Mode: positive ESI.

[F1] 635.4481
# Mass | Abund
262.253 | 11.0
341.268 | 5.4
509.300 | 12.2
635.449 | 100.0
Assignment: The ion is C35H64NaO8+. This scan alone may not settle the call. Retention time: 11.1 min.

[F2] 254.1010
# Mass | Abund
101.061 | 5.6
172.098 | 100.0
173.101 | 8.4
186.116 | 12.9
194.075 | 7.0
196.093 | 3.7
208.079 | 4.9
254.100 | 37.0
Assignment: Ion formula probably C10H17NNaO5+. This scan alone may not settle the call. Confidence 0.54. Retention time: 10.4 min.
Structure candidates for C10H17NO5 [M+Na]+, most likely first: 2-[acetyl(2-acetyloxyethyl)amino]ethyl acetate, CC(=O)OCCN(CCOC(C)=O)C(C)=O: 0.18; CC(=O)OC1CN2CCC(O)C2C(O)C1O: 0.03; not listed: 0.79

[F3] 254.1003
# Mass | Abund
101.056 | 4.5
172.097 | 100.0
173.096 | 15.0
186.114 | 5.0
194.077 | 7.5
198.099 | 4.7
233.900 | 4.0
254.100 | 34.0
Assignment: Ion formula probably C10H17NNaO5+. This scan alone may not settle the call. Confidence 0.71. Retention time: 10.3 min.
Structure candidates for C10H17NO5 [M+Na]+, most likely first: 2-[acetyl(2-acetyloxyethyl)amino]ethyl acetate, CC(=O)OCCN(CCOC(C)=O)C(C)=O: 0.25; CC(=O)OC1CN2CCC(O)C2C(O)C1O: 0.05; (2-acetamido-3-acetyloxy-2-methylpropyl) acetate, CC(=O)NC(C)(COC(C)=O)COC(C)=O: 0.03; not listed: 0.67

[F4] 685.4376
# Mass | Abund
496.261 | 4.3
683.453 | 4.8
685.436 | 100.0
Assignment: Ion formula probably C42H63NaO4P+. This ion alone may not settle the call. Retention time: 11.2 min.

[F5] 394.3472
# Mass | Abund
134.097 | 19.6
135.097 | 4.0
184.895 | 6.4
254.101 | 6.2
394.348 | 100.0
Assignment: [M+H]+ of C28H43N; best candidate, uncertain: DODPA, CC(C)(C)CC(C)(C)c1ccc(Nc2ccc(C(C)(C)CC(C)(C)C)cc2)cc1. This scan alone may not settle the call. Confidence 0.55. Retention time: 11.0 min.
Structure candidates for C28H43N [M+H]+, most likely first: DODPA, CC(C)(C)CC(C)(C)c1ccc(Nc2ccc(C(C)(C)CC(C)(C)C)cc2)cc1: 0.55; CCC(C)CC(C)(C)c1ccc(Nc2ccc(C(C)(C)CC(C)(C)C)cc2)cc1: 0.13; CC(C)CCC(C)(C)c1ccc(Nc2ccc(C(C)(C)CC(C)(C)C)cc2)cc1: 0.03; not listed: 0.29

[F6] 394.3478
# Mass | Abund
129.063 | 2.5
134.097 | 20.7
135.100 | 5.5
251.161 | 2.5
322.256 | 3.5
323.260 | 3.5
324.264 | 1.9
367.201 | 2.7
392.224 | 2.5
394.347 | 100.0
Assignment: [M+H]+ of C28H43N, probably DODPA, CC(C)(C)CC(C)(C)c1ccc(Nc2ccc(C(C)(C)CC(C)(C)C)cc2)cc1. This scan alone may not settle the call. Confidence 0.76. Retention time: 11.0 min.
Structure candidates for C28H43N [M+H]+, most likely first: DODPA, CC(C)(C)CC(C)(C)c1ccc(Nc2ccc(C(C)(C)CC(C)(C)C)cc2)cc1: 0.76; CCC(C)CC(C)(C)c1ccc(Nc2ccc(C(C)(C)CC(C)(C)C)cc2)cc1: 0.07; not listed: 0.17

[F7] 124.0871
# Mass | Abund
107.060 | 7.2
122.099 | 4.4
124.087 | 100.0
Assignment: Neutral losses: NH3 to 107.060. Likely formula C6H9N3 ([M+H]+, ion C6H10N3+). This scan alone may not settle the call. Confidence 0.92. Retention time: 11.0 min.
Structure candidates for C6H9N3 [M+H]+, most likely first: benzene-1,2,4-triamine, Nc1ccc(N)c(N)c1: 0.17; benzene-1,3,5-triamine, Nc1cc(N)cc(N)c1: 0.10; benzene-1,2,3-triamine, Nc1cccc(N)c1N: 0.03; not listed: 0.70

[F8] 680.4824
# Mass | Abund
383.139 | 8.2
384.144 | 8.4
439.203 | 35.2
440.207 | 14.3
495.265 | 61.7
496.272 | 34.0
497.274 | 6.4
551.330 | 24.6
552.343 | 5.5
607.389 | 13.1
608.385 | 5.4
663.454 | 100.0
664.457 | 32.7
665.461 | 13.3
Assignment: Neutral losses: NH3 to 663.454. [M+NH4]+ of C42H63O4P, probably Tris(2,4-di-tert-butylphenyl)phosphate, CC(C)(C)c1ccc(OP(=O)(Oc2ccc(C(C)(C)C)cc2C(C)(C)C)Oc2ccc(C(C)(C)C)cc2C(C)(C)C)c(C(C)(C)C)c1. Confidence 0.83. Retention time: 11.3 min.
Structure candidates for C42H63O4P [M+NH4]+, most likely first: Tris(2,4-di-tert-butylphenyl)phosphate, CC(C)(C)c1ccc(OP(=O)(Oc2ccc(C(C)(C)C)cc2C(C)(C)C)Oc2ccc(C(C)(C)C)cc2C(C)(C)C)c(C(C)(C)C)c1: 0.83; not listed: 0.17

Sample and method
Instrument: maXis
Run type: blank
Study: Cyanobacteria Plate 32 33 34
Tags: cyanobacterial extracts
Accession: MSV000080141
